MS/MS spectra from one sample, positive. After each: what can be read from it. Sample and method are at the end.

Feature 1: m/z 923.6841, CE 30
105.3172	7;
131.4079	8;
184.0733	100 "C5H15NO4P+";
232.3196	8;
237.5600	7;
279.6470	7;
408.0904	7;
746.8841	7
Assignment: Likely the lipid PC 44:6;O (C52H92NO9P, [M+NH4]+). Retention time: 8.8 min.

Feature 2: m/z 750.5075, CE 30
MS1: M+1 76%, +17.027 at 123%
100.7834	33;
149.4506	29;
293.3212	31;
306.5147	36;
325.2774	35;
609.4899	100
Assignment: Ion formula probably C42H73NO8P+. A better scan would help confirm this. Retention time: 8.8 min.

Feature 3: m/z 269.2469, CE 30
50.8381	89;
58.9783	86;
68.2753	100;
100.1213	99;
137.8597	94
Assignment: Composition C17H33O2+; not identified further. A better scan would help confirm this. Much of the strong signal is not assigned to this ion. The spectrum may be mixed. Retention time: 8.9 min.

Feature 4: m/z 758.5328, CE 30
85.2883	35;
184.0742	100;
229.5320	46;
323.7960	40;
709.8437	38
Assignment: Composition C41H77NO9P+; not identified further. Much of the strong signal is not assigned to this ion. Retention time: 8.9 min.

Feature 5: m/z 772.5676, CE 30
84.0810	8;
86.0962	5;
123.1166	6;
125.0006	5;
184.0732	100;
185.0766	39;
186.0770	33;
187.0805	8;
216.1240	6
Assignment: Likely the lipid PC 34:4 (C42H76NO8P, [M+NH4]+). The selected precursor is its M+1 isotope peak. Retention time: 8.9 min.

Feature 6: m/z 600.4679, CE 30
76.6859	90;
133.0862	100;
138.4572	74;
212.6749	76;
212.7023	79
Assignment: Composition C30H66NO10+; not identified further. A better scan would help confirm this. Much of the strong signal is not assigned to this ion. Retention time: 8.9 min.

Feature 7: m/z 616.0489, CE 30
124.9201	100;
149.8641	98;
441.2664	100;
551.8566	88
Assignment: Likely inorganic or metal-containing ion. Retention time: 8.9 min.

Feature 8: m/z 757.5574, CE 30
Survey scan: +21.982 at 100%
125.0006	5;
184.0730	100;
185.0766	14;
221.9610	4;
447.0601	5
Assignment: Likely the lipid PC 34:3 (C42H78NO8P, [M+H]+). The selected precursor is its M+1 isotope peak. Retention time: 8.9 min.

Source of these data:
Source: Caenorhabditis elegans
Acquired on: Thermo Orbitrap ID-X Tribrid
Genotype: wild type
Time: day 1 adult
Method: positive mode lipidomics, C18
Medium: NGM plates with OP50, 51 mM NaCl
Material: whole worms (day 1 adults)
Run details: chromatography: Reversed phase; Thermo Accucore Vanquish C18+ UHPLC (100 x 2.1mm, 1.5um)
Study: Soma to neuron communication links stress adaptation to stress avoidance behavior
